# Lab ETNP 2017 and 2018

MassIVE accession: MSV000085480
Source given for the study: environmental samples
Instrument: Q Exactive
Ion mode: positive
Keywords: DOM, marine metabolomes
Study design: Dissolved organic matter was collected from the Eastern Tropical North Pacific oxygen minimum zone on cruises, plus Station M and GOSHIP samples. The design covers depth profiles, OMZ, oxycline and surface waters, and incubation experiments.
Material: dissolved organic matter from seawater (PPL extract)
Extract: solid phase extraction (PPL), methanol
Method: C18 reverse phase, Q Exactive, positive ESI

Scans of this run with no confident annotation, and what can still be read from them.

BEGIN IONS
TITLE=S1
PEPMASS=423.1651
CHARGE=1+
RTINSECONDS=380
107.0858 13 C8H11+
109.0650 13 C7H9O+
123.0806 10 C8H11O+
159.0806 11 C11H11O+
173.0963 14 C12H13O+
189.0909 10 C12H13O2+
197.0962 12 C14H13O+
201.0918 10 C13H13O2+
211.1127 12 C15H15O+
215.1075 11 C14H15O2+
225.1281 10 C16H17O+ (C5H10O8 lost)
227.1087 11
229.1226 14 C15H17O2+ (C6H10O7 lost)
239.1086 10
239.1436 11 C17H19O+ (C4H8O8 lost)
241.1231 11 C16H17O2+ (C5H10O7 lost)
257.1176 12 C16H17O3+ (C5H10O6 lost)
267.1023 11
271.1331 13 C17H19O3+ (C4H8O6 lost)
285.1129 13 C17H17O4+ (C4H10O5 lost)
285.1490 12 C18H21O3+ (C3H6O6 lost)
299.1285 14 C18H19O4+ (C3H8O5 lost)
299.1649 13 C19H23O3+ (C2H4O6 lost)
313.1442 14 C19H21O4+ (C2H6O5 lost)
317.1399 10
327.1231 14 C19H19O5+ (C2H8O4 lost)
327.1603 15 C20H23O4+ (CH4O5 lost)
345.1351 15
345.1666 13
359.1478 14
363.1446 11 C19H23O7+ (C2H4O2 lost)
387.1850 11
391.1342 13
405.1480 18
405.2023 13
423.1635 100 C21H27O9+ (precursor)
END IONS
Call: Best ion formula, uncertain: C21H27O9+.

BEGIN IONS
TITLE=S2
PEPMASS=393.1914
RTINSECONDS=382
109.0649 30 C7H9O+
119.0858 29 C9H11+
133.1013 28 C10H13+
145.1014 31 C11H13+
157.1011 33 C12H13+
171.1173 29 C13H15+
183.1169 30 C14H15+
185.0959 30 C13H13O+
197.1331 28 C15H17+ (C6H12O7 lost)
199.1123 32 C14H15O+ (C7H14O6 lost)
211.1123 30 C15H15O+ (C6H14O6 lost)
213.1283 37 C15H17O+ (C6H12O6 lost)
227.1071 33 C15H15O2+ (C6H14O5 lost)
229.1228 31 C15H17O2+ (C6H12O5 lost)
241.1234 43 C16H17O2+ (C5H12O5 lost)
255.1024 31
255.1387 36 C17H19O2+ (C4H10O5 lost)
269.1183 41
269.1540 40 C18H21O2+ (C3H8O5 lost)
283.1335 39 C18H19O3+ (C3H10O4 lost)
287.1284 40 C17H19O4+ (C4H10O3 lost)
287.1646 30 C18H23O3+ (C3H6O4 lost)
297.1130 28 C18H17O4+ (C3H12O3 lost)
297.1492 41 C19H21O3+ (C2H8O4 lost)
301.1446 35 C18H21O4+ (C3H8O3 lost)
315.1234 47 C18H19O5+ (C3H10O2 lost)
315.1602 43 C19H23O4+ (C2H6O3 lost)
329.1389 34 C19H21O5+ (C2H8O2 lost)
329.1752 54 C20H25O4+ (CH2O2 + H2O lost)
333.1326 27
347.1494 38 C19H23O6+ (C2H6O lost)
357.1707 36 C21H25O5+ (2 H2O lost)
361.1293 39
375.1440 55
375.1823 51
393.1928 100 C21H29O7+ (precursor)
END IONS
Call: Ion C21H29O7+, likely [M+H]+ of C21H28O7; structure open.

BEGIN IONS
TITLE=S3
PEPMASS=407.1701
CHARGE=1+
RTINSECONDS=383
107.0857 9 C8H11+
109.0651 10 C7H9O+
147.0806 8 C10H11O+
157.1012 11 C12H13+
171.1167 9 C13H15+
173.0963 10 C12H13O+
187.1122 9 C13H15O+
195.1173 9 C15H15+
199.1122 9 C14H15O+
213.1278 8 C15H17O+ (C6H10O7 lost)
215.1075 9 C14H15O2+ (C7H12O6 lost)
227.1079 11 C15H15O2+ (C6H12O6 lost)
229.1226 9 C15H17O2+ (C6H10O6 lost)
237.1293 8
241.1226 13 C16H17O2+ (C5H10O6 lost)
255.1385 12 C17H19O2+ (C4H8O6 lost)
269.1182 12 C17H17O3+ (C4H10O5 lost)
269.1526 9
283.1336 17 C18H19O3+ (C3H8O5 lost)
287.1287 10 C17H19O4+ (C4H8O4 lost)
297.1489 11 C19H21O3+ (C2H6O5 lost)
301.1445 12 C18H21O4+ (C3H6O4 lost)
311.1281 13 C19H19O4+ (C2H8O4 lost)
311.1648 9 C20H23O3+ (CH4O5 lost)
315.1608 9
325.1805 8
329.1392 15 C19H21O5+ (C2H6O3 lost)
343.1544 14 C20H23O5+ (CH2O2 + H2O lost)
347.1500 9 C19H23O6+ (C2H4O2 lost)
357.1338 8 C20H21O6+ (CH6O2 lost)
361.1663 10 C20H25O6+ (CH2O2 lost)
371.1481 11
375.1449 12 C20H23O7+ (CH4O lost)
389.1547 18
389.1981 11
407.1696 100 C21H27O8+ (precursor)
END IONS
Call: Ion C21H27O8+, likely [M+H]+ of C21H26O8; structure open.
